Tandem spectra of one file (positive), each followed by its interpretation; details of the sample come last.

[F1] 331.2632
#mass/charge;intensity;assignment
300.2619;100;
331.2624;57;C22H35O2+ precursor
81.0706;46;C6H9+
264.2408;35;
141.1275;33;C9H17O+
246.2300;33;
83.0863;30;C6H11+
97.1018;30;C7H13+
95.0863;29;C7H11+
109.1016;29;C8H13+
142.1311;25;
123.1170;21;C9H15+
107.0861;20;C8H11+
98.1050;19;
282.2517;18;
121.1015;17;C9H13+
91.0548;16;C7H7+
133.1015;16;C10H13+
ID: The ion is C22H35O2+. RT 10.5 min.

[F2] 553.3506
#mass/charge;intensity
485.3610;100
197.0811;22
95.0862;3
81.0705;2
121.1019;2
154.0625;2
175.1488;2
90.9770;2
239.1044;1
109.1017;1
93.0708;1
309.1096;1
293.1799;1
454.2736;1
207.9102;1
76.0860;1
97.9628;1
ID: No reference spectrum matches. Ranked ion formulas (unconfirmed): C27H54O9P+ (77% of fragment height). Top candidate: [M+H]+ of C27H53O9P. RT 10.7 min.

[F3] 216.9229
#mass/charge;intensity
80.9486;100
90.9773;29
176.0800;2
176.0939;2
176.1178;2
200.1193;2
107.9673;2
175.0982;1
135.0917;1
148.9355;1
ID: Likely inorganic or metal-containing ion. RT 13.8 min.

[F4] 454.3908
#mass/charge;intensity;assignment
85.0291;100;C4H5O2+
454.3895;64;C27H52NO4+ precursor
318.2105;10;
413.2663;7;
81.0708;3;
174.0386;2;
ID: The ion is C27H52NO4+. Likely class: Fatty Acyls. A better scan would help confirm this. RT 10.2 min.

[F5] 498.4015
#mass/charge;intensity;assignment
89.0604;100;C4H9O2+
133.0863;53;C6H13O3+
90.9773;21;
85.1019;20;C6H13+
177.1130;18;C8H17O4+
481.3754;15;C25H53O8+
226.9520;14;
158.9643;12;
327.2007;11;
243.2332;6;C15H31O2+
155.1802;5;C11H23+
117.0915;4;C6H13O2+
199.2069;4;C13H27O+
99.1175;4;C7H15+
87.0449;4;
97.1022;4;
83.0863;3;
287.2577;3;
ID: Tentatively CCCCCCCCCCCOCCOCCOCCOCCOCCOCCOCCO or a related isomer (C25H52O8, [M+NH4]+). Likely class: Organooxygen compounds. RT 9.7 min.
Possible structures for C25H52O8 [M+NH4]+ (probability): 67% CCCCCCCCCCCOCCOCCOCCOCCOCCOCCOCCO | 33% other

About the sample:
Organism: Mus musculus
Acquired on: Q Exactive
Run details: material: feces; treatment: iron-enriched diet (0.6% Fe); time: day 82; method: C18 reverse phase, positive ESI, Q Exactive; extract: methanol-water (4:1); health: healthy
Dataset: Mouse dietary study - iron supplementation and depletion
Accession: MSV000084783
